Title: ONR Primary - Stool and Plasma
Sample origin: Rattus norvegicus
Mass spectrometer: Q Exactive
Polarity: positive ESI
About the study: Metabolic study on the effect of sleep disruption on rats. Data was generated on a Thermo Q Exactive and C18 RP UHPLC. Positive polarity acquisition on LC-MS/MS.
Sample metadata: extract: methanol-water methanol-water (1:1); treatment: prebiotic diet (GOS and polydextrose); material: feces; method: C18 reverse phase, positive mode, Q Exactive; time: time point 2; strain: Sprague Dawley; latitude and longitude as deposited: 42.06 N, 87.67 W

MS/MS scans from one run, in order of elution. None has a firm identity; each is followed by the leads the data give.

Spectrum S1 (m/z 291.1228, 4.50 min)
67.0550 (10, C5H7+), 69.0707 (13, C5H9+), 81.0706 (16, C6H9+), 93.0703 (16, C7H9+), 95.0861 (16, C7H11+), 105.0709 (9, C8H9+), 107.0860 (14, C8H11+), 109.1017 (12, C8H13+), 119.0859 (13, C9H11+), 121.1014 (17, C9H13+), 133.1015 (11, C10H13+), 135.1168 (23, C10H15+), 137.0597 (8, C8H9O2+), 145.1012 (12, C11H13+), 147.1170 (12, C11H15+), 149.0600 (13, C9H9O2+), 149.1326 (20), 159.1166 (8, C12H15+), 166.0865 (24), 175.1120 (10, C12H15O+), 178.0618 (9, C10H10O3+•), 245.1542 (9), 245.1906 (9), 273.1125 (17, C16H17O4+), 273.1852 (13), 273.2197 (11), 289.0979 (8), 291.1233 (100, C16H19O5+ precursor)
Result: Ion formula C16H19O5+; adduct and structure open. (p = 0.90)

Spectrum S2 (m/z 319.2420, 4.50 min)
81.0705 (7, C6H9+), 95.0861 (7, C7H11+), 107.0859 (9, C8H11+), 109.1015 (8, C8H13+), 121.1015 (6, C9H13+), 123.1172 (4, C9H15+), 131.0856 (6, C10H11+), 135.1167 (5, C10H15+), 145.1010 (4, C11H13+), 147.1169 (6, C11H15+), 157.1009 (5, C12H13+), 159.1168 (17, C12H15+), 171.1165 (4, C13H15+), 173.1325 (7, C13H17+), 185.1323 (7, C14H17+), 195.1170 (5, C15H15+), 197.1323 (6, C15H17+), 209.1323 (15, C16H17+), 211.1481 (11, C16H19+), 223.1482 (17, C17H19+), 225.1641 (4, C17H21+), 237.1637 (7, C18H21+), 249.1638 (4, C19H21+), 255.2108 (6, C19H27+), 263.1805 (15, C20H23+), 273.2218 (10), 277.1957 (4, C21H25+), 319.2426 (100, C24H31+ precursor)
Result: Ion formula probably C24H31+. (p = 0.77)

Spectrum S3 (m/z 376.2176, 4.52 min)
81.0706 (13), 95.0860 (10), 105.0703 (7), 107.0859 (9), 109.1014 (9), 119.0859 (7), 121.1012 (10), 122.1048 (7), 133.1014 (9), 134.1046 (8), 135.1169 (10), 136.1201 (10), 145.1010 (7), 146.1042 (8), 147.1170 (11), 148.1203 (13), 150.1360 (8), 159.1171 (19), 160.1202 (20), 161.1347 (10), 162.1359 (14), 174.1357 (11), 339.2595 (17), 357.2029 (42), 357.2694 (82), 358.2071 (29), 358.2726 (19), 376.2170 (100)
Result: Ion formula probably C20H32NaO5+. What was isolated is the M+1 isotope of that ion.
